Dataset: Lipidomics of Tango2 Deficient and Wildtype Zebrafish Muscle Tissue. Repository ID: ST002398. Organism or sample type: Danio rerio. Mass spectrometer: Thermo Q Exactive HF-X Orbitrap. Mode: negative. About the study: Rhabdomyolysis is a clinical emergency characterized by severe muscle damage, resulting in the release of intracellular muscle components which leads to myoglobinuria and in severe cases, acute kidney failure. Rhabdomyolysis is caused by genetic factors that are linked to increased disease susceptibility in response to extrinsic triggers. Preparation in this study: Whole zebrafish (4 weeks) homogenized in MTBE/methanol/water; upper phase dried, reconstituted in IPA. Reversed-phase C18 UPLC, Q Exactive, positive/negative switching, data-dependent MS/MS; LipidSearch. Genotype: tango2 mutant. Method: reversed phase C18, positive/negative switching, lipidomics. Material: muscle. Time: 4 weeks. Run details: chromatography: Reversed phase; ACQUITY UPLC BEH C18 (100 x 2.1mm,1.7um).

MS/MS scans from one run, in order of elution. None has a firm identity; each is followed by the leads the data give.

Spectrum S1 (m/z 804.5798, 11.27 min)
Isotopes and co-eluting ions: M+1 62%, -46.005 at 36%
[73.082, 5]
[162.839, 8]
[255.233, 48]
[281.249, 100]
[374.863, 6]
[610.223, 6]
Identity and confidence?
Ion formula C43H83NO10P-; adduct and structure open. A better scan would help confirm this. (p = 0.96).
Annotated peaks: 281.249 C18H33O2-

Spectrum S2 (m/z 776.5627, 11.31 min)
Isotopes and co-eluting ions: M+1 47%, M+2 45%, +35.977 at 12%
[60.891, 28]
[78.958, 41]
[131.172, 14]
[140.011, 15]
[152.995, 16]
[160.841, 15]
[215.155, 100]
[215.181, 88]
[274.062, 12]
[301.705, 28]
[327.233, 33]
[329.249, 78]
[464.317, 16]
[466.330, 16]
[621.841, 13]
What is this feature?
Ion formula C45H79NO7P-; adduct and structure open. A better scan would help confirm this.

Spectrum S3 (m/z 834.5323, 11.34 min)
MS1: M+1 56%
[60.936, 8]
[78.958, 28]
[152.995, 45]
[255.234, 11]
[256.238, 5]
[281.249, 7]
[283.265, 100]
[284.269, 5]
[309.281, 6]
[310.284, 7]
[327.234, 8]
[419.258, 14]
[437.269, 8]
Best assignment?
[M-H]- of PS 40:6, C46H78NO10P. A better scan would help confirm this. (p = 0.90).
Annotated peaks: 255.234 C16H31O2- | 281.249 C18H33O2- | 283.265 C18H35O2- | 309.281 C20H37O2- | 327.234 C22H31O2- | 419.258 C21H40O6P- | 437.269 C21H42O7P-

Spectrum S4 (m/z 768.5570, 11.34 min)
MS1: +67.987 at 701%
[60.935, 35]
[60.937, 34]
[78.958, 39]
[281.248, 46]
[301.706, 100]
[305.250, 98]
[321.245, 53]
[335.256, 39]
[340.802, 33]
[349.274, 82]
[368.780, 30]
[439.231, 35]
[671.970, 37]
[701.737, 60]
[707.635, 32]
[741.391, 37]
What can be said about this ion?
Best ion formula, uncertain: C43H79NO8P-. A better scan would help confirm this. Much of the strong signal is not assigned to this ion.

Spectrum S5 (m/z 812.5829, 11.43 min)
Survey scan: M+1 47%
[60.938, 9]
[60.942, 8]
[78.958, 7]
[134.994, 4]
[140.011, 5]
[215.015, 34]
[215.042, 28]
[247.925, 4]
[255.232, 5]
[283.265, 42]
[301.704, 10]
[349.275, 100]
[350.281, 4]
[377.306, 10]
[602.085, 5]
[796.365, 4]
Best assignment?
Likely formula C45H84NO9P ([M-H]-, ion C45H83NO9P-). (p = 0.70).
Annotated peaks: 134.994 C3H3O6- | 283.265 C18H35O2- | 349.275 C22H37O3-
Candidates for C45H84NO9P [M-H]-, with the chance of each: CCCCCCCCCCCCCCCCCC(=O)OCC(COP(=O)(O)OCCN)OC(=O)CCCCCCCCCCc1oc(CCCCC)c(C)c1C (in silico), p=0.16 | none of these, p=0.84

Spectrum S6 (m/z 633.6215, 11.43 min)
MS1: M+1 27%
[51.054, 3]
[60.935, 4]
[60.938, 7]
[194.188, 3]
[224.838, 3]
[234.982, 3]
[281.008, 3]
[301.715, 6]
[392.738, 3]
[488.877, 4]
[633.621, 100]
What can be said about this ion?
Likely inorganic or metal-containing ion. (p = 0.65)

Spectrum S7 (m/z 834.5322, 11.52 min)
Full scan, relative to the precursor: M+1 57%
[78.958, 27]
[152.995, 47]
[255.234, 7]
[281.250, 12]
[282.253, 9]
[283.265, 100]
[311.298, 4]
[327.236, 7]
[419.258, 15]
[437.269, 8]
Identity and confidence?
[M-H]- of PS 40:6, C46H78NO10P. A better scan would help confirm this. (p = 0.90).
Annotated peaks: 255.234 C16H31O2- | 281.250 C18H33O2- | 283.265 C18H35O2- | 311.298 C20H39O2- | 419.258 C21H40O6P- | 437.269 C21H42O7P-

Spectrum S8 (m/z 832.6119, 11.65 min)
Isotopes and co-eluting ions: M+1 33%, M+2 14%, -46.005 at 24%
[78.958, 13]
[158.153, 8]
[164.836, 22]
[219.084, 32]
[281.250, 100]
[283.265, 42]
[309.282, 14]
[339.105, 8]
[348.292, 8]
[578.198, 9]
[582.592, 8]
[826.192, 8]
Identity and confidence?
Ion formula C45H87NO10P-; adduct and structure open. A better scan would help confirm this. (p = 0.95).
Annotated peaks: 281.250 C18H33O2- | 283.265 C18H35O2- | 309.282 C20H37O2- | 348.292 C22H38NO2-
